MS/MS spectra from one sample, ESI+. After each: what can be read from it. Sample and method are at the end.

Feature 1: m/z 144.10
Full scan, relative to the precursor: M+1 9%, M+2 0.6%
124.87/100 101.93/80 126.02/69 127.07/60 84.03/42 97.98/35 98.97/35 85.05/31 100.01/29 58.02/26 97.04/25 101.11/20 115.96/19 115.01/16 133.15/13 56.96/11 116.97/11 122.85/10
Best ion formula, uncertain: C7H14NO2+. The call may need more than this one scan. tR 473 s. Energy setting: 35.

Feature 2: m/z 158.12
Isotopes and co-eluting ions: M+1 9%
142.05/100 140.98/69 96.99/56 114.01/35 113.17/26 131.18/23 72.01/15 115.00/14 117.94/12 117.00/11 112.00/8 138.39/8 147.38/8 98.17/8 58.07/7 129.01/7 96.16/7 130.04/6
Best ion formula, uncertain: C8H16NO2+. The call may need more than this one scan. tR 503 s. Energy setting: 35.

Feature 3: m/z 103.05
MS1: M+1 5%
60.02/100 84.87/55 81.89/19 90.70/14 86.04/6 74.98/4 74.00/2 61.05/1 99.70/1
Best ion formula, uncertain: C3H7N2O2+. The call may need more than this one scan. tR 554 s. Energy setting: 35.

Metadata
Listed for the study as a whole: Medicago truncatula, blank sample
Mass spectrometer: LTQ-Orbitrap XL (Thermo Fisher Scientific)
Sample: cultivar: Jemalong A17; tissue: shoot; organism: Medicago truncatula
Dataset: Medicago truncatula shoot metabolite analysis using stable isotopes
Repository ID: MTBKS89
